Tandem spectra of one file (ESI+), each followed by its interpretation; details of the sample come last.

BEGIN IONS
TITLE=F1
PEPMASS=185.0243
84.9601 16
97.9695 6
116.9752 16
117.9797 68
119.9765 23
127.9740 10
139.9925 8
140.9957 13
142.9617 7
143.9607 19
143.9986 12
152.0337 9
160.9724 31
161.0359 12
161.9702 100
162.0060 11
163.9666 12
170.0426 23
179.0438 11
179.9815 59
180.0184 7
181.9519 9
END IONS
Reads as inorganic or metal-containing ion. Confidence 0.80. RT = 884 s

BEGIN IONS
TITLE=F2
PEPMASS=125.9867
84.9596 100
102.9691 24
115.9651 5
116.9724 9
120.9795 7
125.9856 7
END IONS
Reads as calcium adduct ion (CaC3H4NO2+). Confidence 0.65. RT = 885 s

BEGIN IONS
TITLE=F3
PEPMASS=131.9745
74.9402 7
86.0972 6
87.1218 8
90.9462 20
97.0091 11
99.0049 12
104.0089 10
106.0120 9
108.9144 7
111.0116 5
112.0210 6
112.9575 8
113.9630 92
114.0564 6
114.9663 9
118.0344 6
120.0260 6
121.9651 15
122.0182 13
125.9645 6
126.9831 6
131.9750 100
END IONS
Reads as inorganic or metal-containing ion. Confidence 0.80. RT = 887 s

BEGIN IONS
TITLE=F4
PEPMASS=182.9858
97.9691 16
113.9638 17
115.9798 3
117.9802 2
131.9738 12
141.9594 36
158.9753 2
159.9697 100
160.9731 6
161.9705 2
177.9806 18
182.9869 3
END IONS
Reads as inorganic or metal-containing ion. Confidence 0.80. RT = 888 s

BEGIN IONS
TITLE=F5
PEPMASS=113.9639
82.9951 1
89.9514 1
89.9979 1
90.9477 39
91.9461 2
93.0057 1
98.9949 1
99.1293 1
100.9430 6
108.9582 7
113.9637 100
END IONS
Reads as iron adduct ion (FeC2H4NO+). Confidence 0.96. RT = 888 s

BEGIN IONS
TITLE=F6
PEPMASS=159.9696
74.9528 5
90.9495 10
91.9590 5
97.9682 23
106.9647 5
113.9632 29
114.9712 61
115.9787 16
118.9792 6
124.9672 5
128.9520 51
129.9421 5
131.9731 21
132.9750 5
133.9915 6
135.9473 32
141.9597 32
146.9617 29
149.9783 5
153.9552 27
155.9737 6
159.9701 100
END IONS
Reads as inorganic or metal-containing ion. Confidence 0.80. RT = 888 s

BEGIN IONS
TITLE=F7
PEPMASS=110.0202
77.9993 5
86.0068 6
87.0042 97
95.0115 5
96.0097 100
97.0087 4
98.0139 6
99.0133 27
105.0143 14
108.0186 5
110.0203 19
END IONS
Reads as magnesium adduct ion (MgC2H7O2Na+). A better scan would help confirm this. Confidence 0.80. RT = 888 s

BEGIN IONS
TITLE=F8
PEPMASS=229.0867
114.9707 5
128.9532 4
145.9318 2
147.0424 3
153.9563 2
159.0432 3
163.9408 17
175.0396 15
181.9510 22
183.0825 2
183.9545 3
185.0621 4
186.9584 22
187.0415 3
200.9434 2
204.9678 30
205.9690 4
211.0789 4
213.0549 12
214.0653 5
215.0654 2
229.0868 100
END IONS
C14H13O3+; most likely C14H12O3 as [M+H]+. No structure assigned. RT = 889 s

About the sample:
Species: Citrus sinensis
Instrument: maXis 4G
Preparation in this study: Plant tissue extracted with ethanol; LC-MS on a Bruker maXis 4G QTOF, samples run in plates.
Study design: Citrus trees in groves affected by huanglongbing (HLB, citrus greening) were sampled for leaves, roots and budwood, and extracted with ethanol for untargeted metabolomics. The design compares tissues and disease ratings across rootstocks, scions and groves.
Hlb disease rating: 3.5
Strain: Hamlin
Genotype: rootstock: Swingle
Material: Roots
Project: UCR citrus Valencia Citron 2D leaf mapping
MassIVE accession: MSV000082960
